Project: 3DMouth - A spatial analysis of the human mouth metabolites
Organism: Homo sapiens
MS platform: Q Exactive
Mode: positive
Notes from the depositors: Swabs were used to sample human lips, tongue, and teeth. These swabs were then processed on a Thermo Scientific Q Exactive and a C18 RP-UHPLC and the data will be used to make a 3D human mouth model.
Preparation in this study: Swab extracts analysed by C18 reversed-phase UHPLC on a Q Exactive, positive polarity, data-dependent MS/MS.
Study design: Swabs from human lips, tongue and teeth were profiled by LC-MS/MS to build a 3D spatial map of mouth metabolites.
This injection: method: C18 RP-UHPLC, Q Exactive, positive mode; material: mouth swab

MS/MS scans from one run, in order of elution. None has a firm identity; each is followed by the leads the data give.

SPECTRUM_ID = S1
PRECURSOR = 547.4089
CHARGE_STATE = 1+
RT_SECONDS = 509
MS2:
mz[472.361] = 151
mz[471.358] = 364 C29H47N2O3+ (loss of C3H8O2)
mz[432.330] = 252
mz[431.326] = 999 C26H43N2O3+
mz[414.319] = 133
mz[413.316] = 395 C26H41N2O2+
mz[387.342] = 76 C25H43N2O+
mz[324.297] = 82
mz[323.294] = 266 C21H39O2+
mz[309.279] = 136 C20H37O2+
mz[207.113] = 273 C11H15N2O2+
mz[175.050] = 149 C9H7N2O2+
mz[167.082] = 401 C8H11N2O2+
mz[149.071] = 549 C8H9N2O+
mz[147.102] = 113 C7H15O3+
mz[123.092] = 92 C7H11N2+
mz[103.076] = 501 C5H11O2+
mz[97.102] = 115 C7H13+
mz[95.086] = 94 C7H11+
mz[89.060] = 121
mz[83.086] = 192 C6H11+
mz[81.070] = 78 C6H9+
Call: Best ion formula, uncertain: C32H55N2O5+. (p = 0.85)

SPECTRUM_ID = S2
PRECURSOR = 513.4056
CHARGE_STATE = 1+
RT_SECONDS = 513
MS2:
mz[432.330] = 373
mz[431.326] = 999 C26H43N2O3+ (loss of C6H10)
mz[414.319] = 113
mz[413.316] = 291 C26H41N2O2+
mz[387.337] = 114 C25H43N2O+
mz[299.061] = 78
mz[259.143] = 59 C15H19N2O2+
mz[245.129] = 80 C14H17N2O2+
mz[231.113] = 61 C13H15N2O2+
mz[181.071] = 63
mz[175.050] = 155 C9H7N2O2+
mz[167.081] = 419 C8H11N2O2+
mz[149.071] = 345 C8H9N2O+
mz[147.101] = 95 C7H15O3+
mz[147.047] = 96
mz[123.092] = 94 C7H11N2+
mz[103.076] = 727 C5H11O2+
mz[97.102] = 83 C7H13+
mz[95.086] = 69 C7H11+
mz[95.016] = 61
mz[89.060] = 64
mz[83.086] = 283 C6H11+
Call: Best ion formula, uncertain: C32H53N2O3+. (p = 0.60)

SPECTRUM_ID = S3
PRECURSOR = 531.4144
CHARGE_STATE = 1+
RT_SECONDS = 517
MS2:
mz[486.404] = 48
mz[433.333] = 37
mz[432.330] = 355
mz[431.326] = 999 C26H43N2O3+
mz[414.318] = 74
mz[413.316] = 222 C26H41N2O2+
mz[387.337] = 68 C25H43N2O+
mz[265.252] = 32
mz[259.144] = 33
mz[245.128] = 40 C14H17N2O2+
mz[231.112] = 36
mz[193.060] = 33
mz[175.050] = 70 C9H7N2O2+
mz[168.085] = 37
mz[167.081] = 400 C8H11N2O2+
mz[149.071] = 251 C8H9N2O+
mz[123.092] = 59 C7H11N2+
mz[103.076] = 48 C5H11O2+
mz[97.102] = 62 C7H13+
mz[95.086] = 38
mz[83.086] = 146 C6H11+
mz[81.070] = 31
Call: Likely formula C32H54N2O4 ([M+H]+, ion C32H55N2O4+). (p = 0.89)

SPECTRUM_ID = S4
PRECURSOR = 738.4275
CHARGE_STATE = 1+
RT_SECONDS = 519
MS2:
mz[357.068] = 51
mz[356.070] = 66
mz[355.069] = 74
mz[313.113] = 46 C11H21O10+
mz[310.282] = 93
mz[309.278] = 248 C20H37O2+
mz[299.062] = 38
mz[295.104] = 44 C11H19O9+
mz[285.009] = 67 C7H9O12+
mz[227.022] = 54
mz[226.043] = 73
mz[225.043] = 376
mz[191.073] = 39
mz[147.101] = 224 C7H15O3+
mz[147.047] = 101
mz[133.086] = 67 C6H13O3+
mz[104.079] = 50
mz[103.076] = 999 C5H11O2+
mz[95.016] = 65
mz[91.058] = 160
mz[89.060] = 135 C4H9O2+
mz[87.045] = 47 C4H7O2+
Call: Best ion formula, uncertain: C35H64NO15+. (p = 0.53)

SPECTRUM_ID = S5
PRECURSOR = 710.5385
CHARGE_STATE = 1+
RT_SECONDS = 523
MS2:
mz[710.540] = 40 C37H76NO11+ precursor
mz[373.080] = 37
mz[357.067] = 52
mz[356.070] = 105
mz[355.069] = 246
mz[310.282] = 238
mz[309.278] = 999 C20H37O2+
mz[303.020] = 21
mz[286.010] = 35
mz[285.009] = 133
mz[147.101] = 111 C7H15O3+
mz[133.086] = 35
mz[104.079] = 21
mz[103.076] = 407 C5H11O2+
mz[95.086] = 27
mz[91.058] = 130
mz[89.060] = 58
mz[83.086] = 27
mz[81.070] = 22
Call: Best ion formula, uncertain: C37H76NO11+. (p = 0.74).
Candidates for C37H72O11 [M+NH4]+, with the chance of each: CCCCCCCCC=CCCCCCCCC(=O)OCCOCCOCCOCCOCCOCCOCCOCCOCCOC (in silico), p=0.13 | not listed, p=0.87

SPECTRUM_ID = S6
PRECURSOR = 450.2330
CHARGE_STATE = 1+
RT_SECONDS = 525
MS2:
mz[435.212] = 30
mz[434.210] = 236
mz[433.206] = 774 C20H33O10+ (loss of NH3)
mz[390.184] = 26
mz[389.180] = 107 C18H29O9+ (loss of C2H7NO)
mz[345.154] = 23
mz[261.133] = 25
mz[218.111] = 29
mz[217.107] = 183 C10H17O5+
mz[199.097] = 23
mz[174.084] = 24
mz[173.081] = 230 C8H13O4+
mz[156.074] = 101
mz[155.070] = 999
mz[129.055] = 39
mz[127.075] = 33
mz[111.044] = 122 C6H7O2+
mz[83.050] = 46 C5H7O+
Call: Likely 1,4,7,14,17,20-hexaoxacyclohexacosane-8,13,21,26-tetrone, O=C1CCCCC(=O)OCCOCCOC(=O)CCCCC(=O)OCCOCCO1 (C20H32O10, [M+NH4]+). Class: Carboxylic acids and derivatives. (p = 0.74).
Candidates for C20H32O10 [M+NH4]+, with the chance of each: 1,4,7,14,17,20-hexaoxacyclohexacosane-8,13,21,26-tetrone, O=C1CCCCC(=O)OCCOCCOC(=O)CCCCC(=O)OCCOCCO1, p=0.74 | not listed, p=0.26

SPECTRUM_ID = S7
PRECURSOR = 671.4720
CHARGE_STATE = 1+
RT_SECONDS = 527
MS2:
mz[671.469] = 999 C35H68NaO10+ precursor
mz[447.354] = 8
mz[389.215] = 21
mz[359.028] = 11
mz[309.278] = 20
mz[299.062] = 17
mz[281.248] = 12
mz[225.042] = 19 C10H9O6+
mz[195.053] = 8
mz[177.114] = 10
mz[147.101] = 49 C7H15O3+
mz[147.047] = 31
mz[145.068] = 13
mz[133.086] = 23
mz[121.033] = 8
mz[117.091] = 10 C6H13O2+
mz[104.080] = 8
mz[103.076] = 233 C5H11O2+
mz[95.016] = 24
mz[91.058] = 23
mz[89.060] = 42
mz[87.044] = 12 C4H7O2+
Call: Best ion formula, uncertain: C35H68NaO10+. (p = 0.59).
Candidates for C35H68O10 [M+Na]+, with the chance of each: CCCCCCCCC=CCCCCCCCC(=O)OCCOCCOCCOCCOCCOCCOCCOCCOC (in silico), p=0.15 | not listed, p=0.85

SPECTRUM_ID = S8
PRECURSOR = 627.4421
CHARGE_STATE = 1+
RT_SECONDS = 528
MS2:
mz[627.444] = 999 C33H64NaO9+ precursor
mz[359.028] = 7
mz[345.188] = 18
mz[299.062] = 7
mz[225.046] = 8
mz[147.101] = 22 C7H15O3+
mz[147.049] = 13
mz[133.088] = 9
mz[103.076] = 117 C5H11O2+
mz[95.016] = 12
mz[91.058] = 10
mz[89.060] = 20
mz[87.044] = 6 C4H7O2+
Call: Best ion formula, uncertain: C33H64NaO9+. (p = 0.75).
Candidates for C33H64O9 [M+Na]+, with the chance of each: CCCCCCCCC=CCCCCCCCC(=O)OCCOCCOCCOCCOCCOCCOCCOC (in silico), p=0.15 | not listed, p=0.85

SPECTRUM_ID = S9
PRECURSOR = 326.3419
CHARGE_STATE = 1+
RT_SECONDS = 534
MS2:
mz[326.342] = 999 C21H44NO+ precursor
mz[286.286] = 7
mz[285.284] = 14
mz[263.896] = 6
mz[261.898] = 9
mz[257.266] = 32
mz[256.263] = 142 C16H34NO+ (loss of C5H10)
mz[256.239] = 7
mz[214.256] = 18 C14H32N+
mz[151.086] = 54
mz[123.082] = 12
mz[109.103] = 8 C8H13+
mz[103.076] = 10
mz[102.093] = 11 C5H12NO+
mz[97.102] = 14 C7H13+
mz[95.086] = 16 C7H11+
mz[89.061] = 13
mz[88.113] = 14 C5H14N+
mz[88.076] = 19 C4H10NO+
mz[85.103] = 17 C6H13+
mz[83.086] = 13 C6H11+
mz[81.071] = 15 C6H9+
Call: [M+H]+ of C21H43NO; probably amylamine-C16:0, CCCCCCCCCCCCCCCC(=O)NCCCCC or a near isomer. (p = 0.75)

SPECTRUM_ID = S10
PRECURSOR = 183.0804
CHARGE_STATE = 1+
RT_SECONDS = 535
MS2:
mz[183.080] = 205 C13H11O+ precursor
mz[177.956] = 25
mz[155.975] = 46
mz[132.958] = 24
mz[131.974] = 39
mz[117.980] = 71
mz[116.972] = 41
mz[114.956] = 20
mz[113.964] = 73
mz[106.037] = 78
mz[105.034] = 999 C7H5O+ benzoyl
mz[95.050] = 47 C6H7O+ (loss of C7H4)
Call: Likely Benzophenone, O=C(c1ccccc1)c1ccccc1 (C13H10O, [M+H]+). Class: Benzene and substituted derivatives. (p = 0.78).
Candidates for C13H10O [M+H]+, with the chance of each: Benzophenone, O=C(c1ccccc1)c1ccccc1, p=0.78 | not listed, p=0.22

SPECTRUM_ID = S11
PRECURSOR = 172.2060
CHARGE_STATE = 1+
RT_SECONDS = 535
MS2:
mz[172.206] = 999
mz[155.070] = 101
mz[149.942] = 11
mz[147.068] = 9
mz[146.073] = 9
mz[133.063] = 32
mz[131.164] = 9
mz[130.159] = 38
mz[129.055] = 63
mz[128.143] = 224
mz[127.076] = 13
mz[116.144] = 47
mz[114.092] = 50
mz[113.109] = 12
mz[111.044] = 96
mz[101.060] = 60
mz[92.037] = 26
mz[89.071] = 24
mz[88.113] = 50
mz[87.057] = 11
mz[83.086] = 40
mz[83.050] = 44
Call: Best ion formula, uncertain: C11H26N+. A better scan would help confirm this.

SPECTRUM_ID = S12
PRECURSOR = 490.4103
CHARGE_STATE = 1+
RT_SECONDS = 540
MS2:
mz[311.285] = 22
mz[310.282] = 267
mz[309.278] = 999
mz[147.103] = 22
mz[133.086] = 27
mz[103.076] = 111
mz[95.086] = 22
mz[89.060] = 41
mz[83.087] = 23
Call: Best ion formula, uncertain: C27H56NO6+. Some main peaks are unassigned, so the spectrum may be mixed.

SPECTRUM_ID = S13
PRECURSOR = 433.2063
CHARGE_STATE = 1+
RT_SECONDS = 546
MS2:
mz[433.206] = 357 C20H33O10+ precursor
mz[390.183] = 24
mz[389.180] = 91 C18H29O9+ (loss of C2H4O)
mz[261.133] = 21
mz[218.110] = 21
mz[217.107] = 158 C10H17O5+
mz[199.096] = 20
mz[174.084] = 22
mz[173.081] = 215 C8H13O4+
mz[156.073] = 103
mz[155.070] = 999
mz[129.055] = 52 C6H9O3+
mz[127.075] = 48 C7H11O2+
mz[113.060] = 24
mz[111.044] = 148 C6H7O2+
mz[101.060] = 22
mz[83.050] = 76 C5H7O+
Call: [M+H]+ of C20H32O10; best candidate, uncertain: 1,4,7,14,17,20-hexaoxacyclohexacosane-8,13,21,26-tetrone, O=C1CCCCC(=O)OCCOCCOC(=O)CCCCC(=O)OCCOCCO1. Class: Carboxylic acids and derivatives. (p = 0.67).
Candidates for C20H32O10 [M+H]+, with the chance of each: 1,4,7,14,17,20-hexaoxacyclohexacosane-8,13,21,26-tetrone, O=C1CCCCC(=O)OCCOCCOC(=O)CCCCC(=O)OCCOCCO1, p=0.67 | not listed, p=0.33

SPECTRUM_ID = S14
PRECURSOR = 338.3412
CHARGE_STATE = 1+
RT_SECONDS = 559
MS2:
mz[338.341] = 999 C22H44NO+ precursor
mz[321.315] = 81 C22H41O+ (loss of NH3)
mz[303.304] = 57 C22H39+ (loss of H2O + NH3)
mz[284.294] = 51 C18H38NO+ (loss of C4H6)
mz[156.138] = 41 C9H18NO+
mz[149.132] = 44 C11H17+
mz[142.123] = 55 C8H16NO+
mz[135.117] = 70 C10H15+
mz[121.101] = 48 C9H13+
mz[114.091] = 43 C6H12NO+
mz[111.117] = 58 C8H15+
mz[111.081] = 35 C7H11O+
mz[109.101] = 56 C8H13+
mz[107.086] = 38 C8H11+
mz[103.077] = 39
mz[100.076] = 271 C5H10NO+
mz[97.102] = 119 C7H13+
mz[97.065] = 33 C6H9O+
mz[95.086] = 82 C7H11+
mz[85.102] = 40 C6H13+
mz[83.086] = 145 C6H11+
mz[81.070] = 58 C6H9+
Call: Likely formula C22H43NO ([M+H]+, ion C22H44NO+). Class: Fatty Acyls. (p = 0.96)

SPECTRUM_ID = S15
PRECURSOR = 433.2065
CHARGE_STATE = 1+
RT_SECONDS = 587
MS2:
mz[433.206] = 312 C20H33O10+ precursor
mz[390.183] = 21
mz[389.180] = 78 C18H29O9+ (loss of C2H4O)
mz[261.133] = 21
mz[218.110] = 21
mz[217.107] = 153 C10H17O5+
mz[174.084] = 24
mz[173.081] = 220 C8H13O4+
mz[156.073] = 107
mz[155.070] = 999
mz[129.055] = 48 C6H9O3+
mz[127.075] = 46 C7H11O2+
mz[113.060] = 21
mz[111.044] = 154 C6H7O2+
mz[101.060] = 23
mz[98.984] = 26
mz[83.050] = 75 C5H7O+
Call: [M+H]+ of C20H32O10; best candidate, uncertain: 1,4,7,14,17,20-hexaoxacyclohexacosane-8,13,21,26-tetrone, O=C1CCCCC(=O)OCCOCCOC(=O)CCCCC(=O)OCCOCCO1. Class: Carboxylic acids and derivatives. (p = 0.67).
Candidates for C20H32O10 [M+H]+, with the chance of each: 1,4,7,14,17,20-hexaoxacyclohexacosane-8,13,21,26-tetrone, O=C1CCCCC(=O)OCCOCCOC(=O)CCCCC(=O)OCCOCCO1, p=0.67 | not listed, p=0.33
